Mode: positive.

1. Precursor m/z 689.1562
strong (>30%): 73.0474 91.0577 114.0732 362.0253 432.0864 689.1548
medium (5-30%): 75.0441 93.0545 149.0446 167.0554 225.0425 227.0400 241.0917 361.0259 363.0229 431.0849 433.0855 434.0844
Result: Low-mass fragments fit 93.0545 C3H9O3+, 75.0441 C3H7O2+. No formula scored well. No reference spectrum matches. RT 11.4 min.

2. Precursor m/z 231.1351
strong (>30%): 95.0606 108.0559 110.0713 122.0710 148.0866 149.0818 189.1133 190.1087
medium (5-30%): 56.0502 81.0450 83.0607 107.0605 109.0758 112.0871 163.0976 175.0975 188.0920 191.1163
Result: Ranked ion formulas (unconfirmed): C11H15N6+ (score 0.71, explains 92%). If C11H15N6+: assigned ions: 190.1087 C9H12N5+, 189.1133 C10H13N4+, 175.0975 C9H11N4+, 163.0976 C8H11N4+, 149.0818 C7H9N4+, 148.0866 C8H10N3+, 122.0710 C6H8N3+, 112.0871 C5H10N3+, 110.0713 C5H8N3+, 109.0758 C6H9N2+, 108.0559 C5H6N3+, 107.0605 C6H7N2+, 95.0606 C5H7N2+, 83.0607 C4H7N2+, 81.0450 C4H5N2+, 56.0502 C3H6N+. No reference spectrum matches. RT 11.5 min.

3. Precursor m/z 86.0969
strong (>30%): 58.0658 [C3H8N+ (C2H4 lost)] 86.0967 [precursor]
medium (5-30%): 55.0185 57.0581 59.0692 68.0500 69.0341 69.0534 69.0578 69.0704 [C5H9+ (NH3 lost)] 70.0657 [C4H8N+ (CH4 lost)] 71.0609 71.0733
weak (<5%): 56.0501 [C3H6N+ (C2H6 lost)]
Result: Likely formula C5H11N ([M+H]+, ion C5H12N+). Confidence 0.78. RT 11.5 min.

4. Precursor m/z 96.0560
strong (>30%): 54.0345 [C3H4N+ (CH2N2 lost)] 55.0297 [C2H3N2+ (C2H3N lost)] 81.0452 96.0559 [precursor]
medium (5-30%): 55.0381 55.0423 56.0501 [C3H6N+ (CN2 lost)] 68.0500 69.0452 [C3H5N2+ (HCN lost)] 69.0534 79.0547 80.0500 81.0577
weak (<5%): 69.0575
Result: Ion formula probably C4H6N3+. Confidence 0.70. RT 11.4 min.
Structure candidates for C4H5N3 [M+H]+, most likely first: 2-aminopyrimidine, Nc1ncccn1 0.14; none of these 0.86

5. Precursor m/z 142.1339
strong (>30%): 56.0502 [C3H6N+ (C4H10N2 lost)] 59.0610 [C2H7N2+ (C5H9N lost)] 59.9309 70.0656 [C4H8N+ (C3H8N2 lost)] 84.0812 [C5H10N+ (C2H6N2 lost)] 100.0507 100.0871 [C4H10N3+ (C3H6 lost)] 118.9672 125.1075 [C7H13N2+ (NH3 lost)] 142.1340 [precursor]
medium (5-30%): 58.0658 [C3H8N+ (C4H8N2 lost)] 60.0451 82.0656 [C5H8N+ (C2H8N2 lost)] 83.0609 [C4H7N2+ (C3H9N lost)] 96.0813 [C6H10N+ (CH6N2 lost)] 99.0920 [C5H11N2+ (C2H5N lost)] 111.0917 [C6H11N2+ (CH5N lost)] 112.0872 [C5H10N3+ (C2H6 lost)]
Result: Composition C7H16N3+; not identified further. Confidence 0.99. RT 11.4 min.

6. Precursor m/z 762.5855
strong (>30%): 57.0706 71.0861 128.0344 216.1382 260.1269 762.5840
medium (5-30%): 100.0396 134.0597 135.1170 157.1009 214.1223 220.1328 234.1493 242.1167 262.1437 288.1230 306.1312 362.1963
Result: Low-mass fragments fit 157.1009 C12H13+, 135.1170 C10H15+, 128.0344 C5H6NO3+, 100.0396 C4H6NO2+, 71.0861 C5H11+, 57.0706 C4H9+. No formula scored well. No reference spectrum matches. RT 11.5 min.

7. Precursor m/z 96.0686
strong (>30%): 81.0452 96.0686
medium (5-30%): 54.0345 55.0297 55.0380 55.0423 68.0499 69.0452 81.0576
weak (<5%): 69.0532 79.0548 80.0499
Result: Low-mass fragments fit 81.0452 C4H5N2+, 80.0499 C5H6N+, 69.0452 C3H5N2+, 68.0499 C4H6N+, 55.0297 C2H3N2+, 54.0345 C3H4N+. No formula scored well. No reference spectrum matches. RT 11.4 min.

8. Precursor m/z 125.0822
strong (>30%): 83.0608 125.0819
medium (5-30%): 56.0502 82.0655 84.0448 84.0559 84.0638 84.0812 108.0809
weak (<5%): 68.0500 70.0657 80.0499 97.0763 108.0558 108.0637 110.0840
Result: Low-mass fragments fit 108.0809 C7H10N+, 97.0763 C5H9N2+, 84.0812 C5H10N+, 84.0448 C4H6NO+, 83.0608 C4H7N2+, 82.0655 C5H8N+, 70.0657 C4H8N+, 56.0502 C3H6N+. Ranked ion formulas (unconfirmed): C5H9N4+ (score 0.46, explains 60%). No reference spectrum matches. RT 11.4 min.

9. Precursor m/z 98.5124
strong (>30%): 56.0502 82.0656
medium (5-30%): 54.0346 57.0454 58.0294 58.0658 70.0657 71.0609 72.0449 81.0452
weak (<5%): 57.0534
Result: No formula scored well. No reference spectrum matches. RT 11.3 min.

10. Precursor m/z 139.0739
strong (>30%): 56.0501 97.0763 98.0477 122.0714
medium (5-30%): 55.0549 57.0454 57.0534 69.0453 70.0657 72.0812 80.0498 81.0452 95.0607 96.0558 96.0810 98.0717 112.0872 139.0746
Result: Low-mass fragments fit 122.0714 C6H8N3+, 97.0763 C5H9N2+, 96.0558 C4H6N3+, 95.0607 C5H7N2+, 81.0452 C4H5N2+, 80.0498 C5H6N+, 72.0812 C4H10N+, 70.0657 C4H8N+, 69.0453 C3H5N2+, 55.0549 C4H7+. Often a marker: 70.0657 (proline immonium); isomers are possible. No formula scored well. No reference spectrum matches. RT 11.4 min.

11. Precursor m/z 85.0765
strong (>30%): 85.0764 [precursor]
medium (5-30%): 58.0658 [C3H8N+ (HCN lost)] 68.0500 [C4H6N+ (NH3 lost)]
weak (<5%): 56.0502 [C3H6N+ (CH3N lost)] 57.0453 [C2H5N2+ (C2H4 lost)]
Result: Likely formula C4H8N2 ([M+H]+, ion C4H9N2+). Confidence 0.71. RT 11.5 min.
Structure candidates for C4H8N2 [M+H]+, most likely first: 4-aminobutanenitrile, N#CCCCN 0.06; 2-methylpropane-1,3-diimine, CC(C=N)C=N 0.04; none of these 0.90

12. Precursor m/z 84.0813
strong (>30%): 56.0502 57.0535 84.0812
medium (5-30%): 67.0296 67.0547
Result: Likely formula C5H9N ([M+H]+, ion C5H10N+). RT 11.4 min.

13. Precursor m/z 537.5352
strong (>30%): 282.2784 [C18H36NO+]
medium (5-30%): 281.2943 [C18H37N2+] 299.3050 [C18H39N2O+] 537.5341 [precursor]
weak (<5%): 254.2468
Result: Tentatively N-[2-(hexadecanoylamino)ethyl]hexadecanamide, CCCCCCCCCCCCCCCC(=O)NCCNC(=O)CCCCCCCCCCCCCCC or a related isomer (C34H68N2O2, [M+H]+). Class: Fatty Acyls. Confidence 0.57. RT 11.4 min.
Structure candidates for C34H68N2O2 [M+H]+, most likely first: N-[2-(hexadecanoylamino)ethyl]hexadecanamide, CCCCCCCCCCCCCCCC(=O)NCCNC(=O)CCCCCCCCCCCCCCC 0.57; CCCCCCCCCCCCCCCCCC(=O)NCCNC(=O)CCCCCCCCCCCCC (in silico) 0.04; none of these 0.39

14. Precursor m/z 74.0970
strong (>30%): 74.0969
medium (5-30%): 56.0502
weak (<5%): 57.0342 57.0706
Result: Ion formula probably C4H12N+. RT 11.5 min.

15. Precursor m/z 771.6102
strong (>30%): 81.0704 [C6H9+] 95.0860 [C7H11+] 771.6091 [precursor]
medium (5-30%): 55.0549 [C4H7+] 57.0706 [C4H9+] 67.0549 [C5H7+] 69.0705 [C5H9+] 71.0860 [C5H11+] 83.0862 [C6H11+] 109.1012 [C8H13+] 223.1304 [C11H20NaO3+] 517.3870
weak (<5%): 85.1013 [C6H13+] 147.1174 [C11H15+] 232.0281 403.9728 515.3704 [C30H52NaO5+] 707.4062
Result: Ion formula probably C46H84NaO7+. RT 11.5 min.

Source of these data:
Mass spectrometer: Q Exactive Plus
Setting: city: Byron
State: IL
Method: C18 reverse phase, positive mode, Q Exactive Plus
Material: backyard soil
Extract: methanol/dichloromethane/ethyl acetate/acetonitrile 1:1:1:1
Title: Universtiy of Oklahoma USA soils 2019
Keywords: soil, citizen science
